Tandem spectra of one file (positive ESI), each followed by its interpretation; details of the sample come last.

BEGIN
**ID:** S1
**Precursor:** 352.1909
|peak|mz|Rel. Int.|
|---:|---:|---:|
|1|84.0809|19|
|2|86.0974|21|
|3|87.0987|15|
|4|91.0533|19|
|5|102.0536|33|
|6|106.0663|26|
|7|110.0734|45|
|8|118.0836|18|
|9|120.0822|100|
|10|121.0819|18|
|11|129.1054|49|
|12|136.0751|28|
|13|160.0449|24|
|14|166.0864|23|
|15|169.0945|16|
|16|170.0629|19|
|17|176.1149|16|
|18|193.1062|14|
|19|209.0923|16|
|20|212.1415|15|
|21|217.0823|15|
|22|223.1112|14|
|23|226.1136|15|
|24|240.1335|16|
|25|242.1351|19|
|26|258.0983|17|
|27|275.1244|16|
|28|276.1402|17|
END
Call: Fragments with one fitting formula: 136.0751 C8H10NO+, 84.0809 C5H10N+. Possible markers: 136.0751 (tyrosine immonium), 84.0809 (lysine or pipecolate immonium). It comes off at 169 s.

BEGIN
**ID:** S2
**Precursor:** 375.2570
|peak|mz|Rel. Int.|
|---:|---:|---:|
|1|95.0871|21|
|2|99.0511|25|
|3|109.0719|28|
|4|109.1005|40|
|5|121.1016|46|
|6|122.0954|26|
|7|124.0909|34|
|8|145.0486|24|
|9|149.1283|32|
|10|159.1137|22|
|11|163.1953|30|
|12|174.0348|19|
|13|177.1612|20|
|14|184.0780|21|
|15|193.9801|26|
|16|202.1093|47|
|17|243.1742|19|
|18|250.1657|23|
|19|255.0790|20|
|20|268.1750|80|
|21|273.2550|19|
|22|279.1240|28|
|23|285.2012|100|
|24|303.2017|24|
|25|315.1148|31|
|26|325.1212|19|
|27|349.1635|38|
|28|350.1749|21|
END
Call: Fragments with one fitting formula: 149.1283 C6H17N2O2+, 109.1005 C8H13+. It comes off at 363 s.

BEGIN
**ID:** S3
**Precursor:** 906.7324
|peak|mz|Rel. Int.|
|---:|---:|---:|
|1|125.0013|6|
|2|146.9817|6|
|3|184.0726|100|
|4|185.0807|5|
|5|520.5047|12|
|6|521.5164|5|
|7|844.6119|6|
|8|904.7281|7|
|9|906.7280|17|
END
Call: Likely formula C54H100NO7P ([M+H]+, ion C54H101NO7P+). Class: Glycerophospholipids. This scan alone may not settle the call. Estimated probability 0.82. It comes off at 666 s.
Annotated peaks: m/z 185.0807 C9H13O4+; m/z 906.7280 precursor

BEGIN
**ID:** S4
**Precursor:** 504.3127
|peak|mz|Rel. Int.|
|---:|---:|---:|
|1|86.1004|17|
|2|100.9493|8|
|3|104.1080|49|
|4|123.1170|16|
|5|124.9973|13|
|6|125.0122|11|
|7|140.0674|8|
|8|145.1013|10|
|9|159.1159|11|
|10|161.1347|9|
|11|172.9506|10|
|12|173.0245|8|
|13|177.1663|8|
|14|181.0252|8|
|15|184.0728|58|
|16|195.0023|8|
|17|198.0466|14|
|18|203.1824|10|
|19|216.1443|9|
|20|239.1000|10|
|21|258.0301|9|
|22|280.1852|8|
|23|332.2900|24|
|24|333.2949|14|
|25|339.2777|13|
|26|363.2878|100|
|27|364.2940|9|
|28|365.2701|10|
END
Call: Fragments with one fitting formula: 159.1159 C12H15+, 123.1170 C9H15+. It comes off at 406 s.

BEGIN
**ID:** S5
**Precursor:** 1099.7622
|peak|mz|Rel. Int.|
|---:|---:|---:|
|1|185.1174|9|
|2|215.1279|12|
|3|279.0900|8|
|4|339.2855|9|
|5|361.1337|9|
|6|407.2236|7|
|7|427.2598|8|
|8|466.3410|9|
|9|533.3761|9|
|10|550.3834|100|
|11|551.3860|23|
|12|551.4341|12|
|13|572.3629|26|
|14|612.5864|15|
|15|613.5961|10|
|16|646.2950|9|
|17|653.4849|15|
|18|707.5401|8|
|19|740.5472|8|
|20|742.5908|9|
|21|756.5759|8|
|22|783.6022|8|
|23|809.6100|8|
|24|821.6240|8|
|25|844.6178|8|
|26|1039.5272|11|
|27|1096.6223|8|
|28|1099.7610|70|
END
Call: Ion formula probably C56H113N2O14P2+. This ion alone may not settle the call. Much of the strong signal is not assigned to this ion. It comes off at 456 s.

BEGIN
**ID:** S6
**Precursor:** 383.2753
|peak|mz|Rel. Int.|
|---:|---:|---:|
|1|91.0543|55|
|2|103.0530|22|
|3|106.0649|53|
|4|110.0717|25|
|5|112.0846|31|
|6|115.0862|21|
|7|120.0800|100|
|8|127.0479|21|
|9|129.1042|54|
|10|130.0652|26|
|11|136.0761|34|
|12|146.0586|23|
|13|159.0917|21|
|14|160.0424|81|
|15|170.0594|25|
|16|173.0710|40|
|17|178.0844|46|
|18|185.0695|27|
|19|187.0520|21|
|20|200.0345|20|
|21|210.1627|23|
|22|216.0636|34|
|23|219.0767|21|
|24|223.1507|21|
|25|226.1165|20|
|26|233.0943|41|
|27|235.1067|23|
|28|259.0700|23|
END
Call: Fragments with one fitting formula: 159.0917 C10H11N2+, 130.0652 C9H8N+, 120.0800 C8H10N+, 115.0862 C5H11N2O+, 106.0649 C7H8N+, 91.0543 C7H7+. Possible markers: 159.0917 (tryptophan immonium), 130.0652 (indole methylene), 120.0800 (phenylalanine immonium). It comes off at 212 s.

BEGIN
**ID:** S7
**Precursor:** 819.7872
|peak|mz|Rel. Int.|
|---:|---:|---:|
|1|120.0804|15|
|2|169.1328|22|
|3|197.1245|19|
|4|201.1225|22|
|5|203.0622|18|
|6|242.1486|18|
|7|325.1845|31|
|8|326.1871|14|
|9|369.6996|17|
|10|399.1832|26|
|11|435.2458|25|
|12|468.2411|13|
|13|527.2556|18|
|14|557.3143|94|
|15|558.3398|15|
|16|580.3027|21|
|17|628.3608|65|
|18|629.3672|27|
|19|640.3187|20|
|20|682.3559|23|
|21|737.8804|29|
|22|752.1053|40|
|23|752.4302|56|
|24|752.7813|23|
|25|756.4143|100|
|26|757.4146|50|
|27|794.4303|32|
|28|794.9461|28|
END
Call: Fragments with one fitting formula: 169.1328 C9H17N2O+, 120.0804 C8H10N+. Possible markers: 120.0804 (phenylalanine immonium). It comes off at 315 s.

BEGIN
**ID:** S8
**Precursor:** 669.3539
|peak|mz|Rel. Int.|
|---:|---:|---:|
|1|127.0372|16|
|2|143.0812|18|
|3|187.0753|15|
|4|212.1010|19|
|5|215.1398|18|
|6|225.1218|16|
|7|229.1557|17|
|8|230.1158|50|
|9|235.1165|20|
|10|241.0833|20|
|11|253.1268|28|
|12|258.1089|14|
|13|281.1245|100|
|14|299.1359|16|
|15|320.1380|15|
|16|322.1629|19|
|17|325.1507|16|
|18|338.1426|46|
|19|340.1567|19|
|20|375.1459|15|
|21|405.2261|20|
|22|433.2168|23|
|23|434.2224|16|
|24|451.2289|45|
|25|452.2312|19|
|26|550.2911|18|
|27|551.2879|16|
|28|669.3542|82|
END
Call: Fragments with one fitting formula: 143.0812 C6H11N2O2+. It comes off at 172 s.

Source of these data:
Species: Homo sapiens
Instrument: maXis
Study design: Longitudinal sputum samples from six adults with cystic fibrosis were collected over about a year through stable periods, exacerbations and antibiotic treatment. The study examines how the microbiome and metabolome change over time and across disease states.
Preparation in this study: Sputum extracted with ethyl acetate then methanol, diluted in methanol with ampicillin internal standard; Bruker maXis Impact II LC-MS/MS, Kinetex C18 UPLC column, 14 min water-acetonitrile gradient.
Method: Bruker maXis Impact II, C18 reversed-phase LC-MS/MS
Clinical group: cystic fibrosis
Extract: ethyl acetate and methanol
Material: sputum
Study: Longitudinal CF Sputum Samples
Accession: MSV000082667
